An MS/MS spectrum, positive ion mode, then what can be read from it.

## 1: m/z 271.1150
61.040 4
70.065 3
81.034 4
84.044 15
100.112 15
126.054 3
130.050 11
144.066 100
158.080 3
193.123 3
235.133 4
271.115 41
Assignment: Ion formula probably C11H20NaO6+. The call may need more than this one scan. Some main peaks are unassigned, so the spectrum may be mixed. Retention time: 148 s.

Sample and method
Species: Rattus norvegicus
MS platform: Q Exactive
Preparation in this study: Thermo Q Exactive, C18 reversed-phase UHPLC, positive polarity LC-MS/MS, 5 uL injection.
Method: C18 RP-UHPLC, Q Exactive, positive mode
Material: urine
Accession: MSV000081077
